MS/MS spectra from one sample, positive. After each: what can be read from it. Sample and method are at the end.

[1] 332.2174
86.097 | 87 [C5H12N+]; 101.071 | 158 [C4H9N2O+]; 128.107 | 70 [C7H14NO+]; 129.102 | 64 [C6H13N2O+]; 173.129 | 1000 [C8H17N2O2+ (loss of C7H13NO3)]; 187.144 | 175 [C9H19N2O2+ (loss of C6H11NO3)]; 201.123 | 256 [C9H17N2O3+ (loss of C6H13NO2)]; 215.139 | 43 [C10H19N2O3+ (loss of C5H11NO2)]
Interpretation: Ion C15H30N3O5+, likely [M+H]+ of C15H29N3O5; structure open. Confidence 0.96. tR 87 s.
Possible structures for C15H29N3O5 [M+H]+ (probability): Thr-Val-Leu, CC(C)CC(NC(=O)C(NC(=O)C(N)C(C)O)C(C)C)C(=O)O, p=0.21 | Thr-Val-Ile, CCC(C)C(NC(=O)C(NC(=O)C(N)C(C)O)C(C)C)C(=O)O, p=0.09 | none of these, p=0.70

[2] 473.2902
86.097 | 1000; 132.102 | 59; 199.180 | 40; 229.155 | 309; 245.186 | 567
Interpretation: Low-mass fragments fit 132.102 C6H14NO2+, 86.097 C5H12N+. Often a marker: 86.097 (leucine or isoleucine immonium); isomers are possible. tR 108 s.

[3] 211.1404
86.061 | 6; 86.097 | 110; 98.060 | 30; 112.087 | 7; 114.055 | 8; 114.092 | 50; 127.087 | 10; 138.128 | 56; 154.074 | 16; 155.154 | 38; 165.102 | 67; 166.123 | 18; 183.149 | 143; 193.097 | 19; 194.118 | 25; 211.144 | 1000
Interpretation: Low-mass fragments fit 155.154 C9H19N2+, 138.128 C9H16N+, 114.092 C6H12NO+, 86.097 C5H12N+. Often a marker: 86.097 (leucine or isoleucine immonium); isomers are possible. tR 54 s.

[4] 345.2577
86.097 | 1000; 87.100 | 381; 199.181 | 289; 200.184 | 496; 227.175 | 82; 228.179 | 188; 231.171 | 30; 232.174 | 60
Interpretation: Ion C17H34N3O4+, likely [M+H]+ of C17H33N3O4; structure open. What was isolated is the M+1 isotope of that ion. Confidence 0.75. tR 159 s.

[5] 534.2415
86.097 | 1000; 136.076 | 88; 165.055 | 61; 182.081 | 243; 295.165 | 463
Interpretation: Low-mass fragments fit 136.076 C8H10NO+, 86.097 C5H12N+. Often a marker: 86.097 (leucine or isoleucine immonium); isomers are possible. tR 119 s.

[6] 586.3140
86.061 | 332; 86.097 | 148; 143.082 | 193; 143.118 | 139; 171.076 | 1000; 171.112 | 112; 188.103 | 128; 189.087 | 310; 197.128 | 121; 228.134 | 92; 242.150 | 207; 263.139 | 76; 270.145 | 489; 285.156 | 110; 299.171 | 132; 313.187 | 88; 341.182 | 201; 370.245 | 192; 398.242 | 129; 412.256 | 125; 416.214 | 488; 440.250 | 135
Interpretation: Low-mass fragments fit 171.076 C7H11N2O3+, 143.118 C7H15N2O+, 143.082 C6H11N2O2+, 86.097 C5H12N+, 86.061 C4H8NO+. tR 136 s.

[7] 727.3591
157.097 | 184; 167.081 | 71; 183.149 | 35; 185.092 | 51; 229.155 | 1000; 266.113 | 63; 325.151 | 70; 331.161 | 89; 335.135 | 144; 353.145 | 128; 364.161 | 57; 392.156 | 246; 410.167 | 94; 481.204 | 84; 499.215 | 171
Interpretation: Low-mass fragments fit 167.081 C8H11N2O2+, 157.097 C7H13N2O2+. tR 85 s.

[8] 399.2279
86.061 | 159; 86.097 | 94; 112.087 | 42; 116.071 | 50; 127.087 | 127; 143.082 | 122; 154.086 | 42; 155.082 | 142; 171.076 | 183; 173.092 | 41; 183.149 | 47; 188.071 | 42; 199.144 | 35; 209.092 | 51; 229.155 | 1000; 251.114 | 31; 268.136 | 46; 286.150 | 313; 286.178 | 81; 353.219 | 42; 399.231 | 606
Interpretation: Low-mass fragments fit 171.076 C7H11N2O3+, 155.082 C7H11N2O2+, 143.082 C6H11N2O2+, 127.087 C6H11N2O+, 86.097 C5H12N+, 86.061 C4H8NO+. tR 84 s.

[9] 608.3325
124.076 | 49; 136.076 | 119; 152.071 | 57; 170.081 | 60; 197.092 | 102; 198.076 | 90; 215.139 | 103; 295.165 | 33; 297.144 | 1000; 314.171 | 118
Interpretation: Low-mass fragments fit 170.081 C8H12NO3+, 152.071 C8H10NO2+, 136.076 C8H10NO+. tR 151 s.

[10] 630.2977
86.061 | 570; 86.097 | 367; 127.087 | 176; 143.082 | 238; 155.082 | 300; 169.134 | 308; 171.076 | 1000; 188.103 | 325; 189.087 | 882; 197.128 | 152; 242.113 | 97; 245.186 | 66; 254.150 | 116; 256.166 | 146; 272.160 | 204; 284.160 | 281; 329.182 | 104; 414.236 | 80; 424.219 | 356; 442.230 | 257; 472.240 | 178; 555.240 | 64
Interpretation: Low-mass fragments fit 171.076 C7H11N2O3+, 169.134 C9H17N2O+, 155.082 C7H11N2O2+, 143.082 C6H11N2O2+, 127.087 C6H11N2O+, 86.097 C5H12N+, 86.061 C4H8NO+. Often a marker: 86.097 (leucine or isoleucine immonium); isomers are possible. tR 74 s.

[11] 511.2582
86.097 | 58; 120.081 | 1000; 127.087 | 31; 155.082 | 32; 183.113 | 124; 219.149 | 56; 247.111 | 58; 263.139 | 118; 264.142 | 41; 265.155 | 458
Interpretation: Low-mass fragments fit 120.081 C8H10N+, 86.097 C5H12N+. Often a marker: 120.081 (phenylalanine immonium); isomers are possible. Formula candidates: C24H39N4O6S+ (95% of fragment height). tR 74 s.

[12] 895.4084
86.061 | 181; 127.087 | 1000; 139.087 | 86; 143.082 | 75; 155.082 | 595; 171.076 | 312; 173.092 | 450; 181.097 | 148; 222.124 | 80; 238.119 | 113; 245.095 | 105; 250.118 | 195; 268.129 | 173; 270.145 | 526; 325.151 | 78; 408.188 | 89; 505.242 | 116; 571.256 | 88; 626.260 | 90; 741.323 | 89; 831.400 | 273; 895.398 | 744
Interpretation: Low-mass fragments fit 173.092 C7H13N2O3+, 171.076 C7H11N2O3+, 155.082 C7H11N2O2+, 143.082 C6H11N2O2+, 139.087 C7H11N2O+, 127.087 C6H11N2O+, 86.061 C4H8NO+. tR 75 s.

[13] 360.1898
84.081 | 144 [C5H10N+]; 86.097 | 200 [C5H12N+]; 91.055 | 67 [C7H7+]; 116.071 | 95 [C5H10NO2+]; 120.081 | 95 [C8H10N+]; 129.102 | 68 [C6H13N2O+]; 158.096 | 73 [C11H12N+]; 167.118 | 45 [C9H15N2O+ (loss of C10H11NO3)]; 186.091 | 1000 [C12H12NO+ (loss of C7H14N2O3)]; 201.123 | 47 [C9H17N2O3+ (loss of C10H9NO)]; 203.114 | 59; 213.123 | 67 [C10H17N2O3+ (loss of C9H9NO)]; 214.086 | 79 [C13H12NO2+ (loss of C6H14N2O2)]; 215.139 | 51 [C10H19N2O3+ (loss of C9H7NO)]; 217.134 | 287 [C13H17N2O+ (loss of C6H9NO3)]; 229.118 | 45 [C10H17N2O4+ (loss of C9H9N)]; 243.134 | 39; 245.128 | 123 [C14H17N2O2+ (loss of C5H9NO2)]; 263.139 | 36; 360.192 | 378 [C19H26N3O4+ (precursor)]
Interpretation: Best ion formula, uncertain: C19H26N3O4+. Confidence 0.51. tR 133 s.

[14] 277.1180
84.081 | 52 [C5H10N+ (loss of C9H7NO4)]; 86.061 | 52 [C4H8NO+ (loss of C10H9NO3)]; 86.097 | 29 [C5H12N+ (loss of C9H5NO4)]; 103.055 | 21; 107.049 | 37 [C7H7O+ (loss of C7H10N2O3)]; 120.081 | 31 [C8H10N+ (loss of C6H7NO4)]; 129.102 | 23; 131.049 | 22; 136.076 | 160 [C8H10NO+ (loss of C6H7NO3)]; 168.081 | 56 [C12H10N+ (loss of C2H7NO4)]; 185.107 | 260 [C12H13N2+ (loss of C2H4O4)]; 231.113 | 680 [C13H15N2O2+ (loss of CH2O2)]; 231.150 | 21; 259.108 | 38 [C14H15N2O3+ (loss of H2O)]; 259.165 | 46; 277.118 | 1000 [C14H17N2O4+ (precursor)]
Interpretation: Best ion formula, uncertain: C14H17N2O4+. This scan alone may not settle the call. Confidence 0.74. tR 100 s.

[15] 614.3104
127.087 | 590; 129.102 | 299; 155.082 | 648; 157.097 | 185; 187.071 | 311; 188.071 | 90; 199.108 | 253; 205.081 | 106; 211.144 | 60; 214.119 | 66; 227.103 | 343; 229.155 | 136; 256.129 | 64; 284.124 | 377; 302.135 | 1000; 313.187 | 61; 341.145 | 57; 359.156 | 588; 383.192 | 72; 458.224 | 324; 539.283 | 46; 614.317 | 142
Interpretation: Low-mass fragments fit 157.097 C7H13N2O2+, 155.082 C7H11N2O2+, 129.102 C6H13N2O+, 127.087 C6H11N2O+. tR 87 s.

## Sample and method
Mass spectrometer: Q Exactive
Run details: medium: iron-supplemented medium; run type: medium control; extract: PPL SPE, acidified to pH 2
Project: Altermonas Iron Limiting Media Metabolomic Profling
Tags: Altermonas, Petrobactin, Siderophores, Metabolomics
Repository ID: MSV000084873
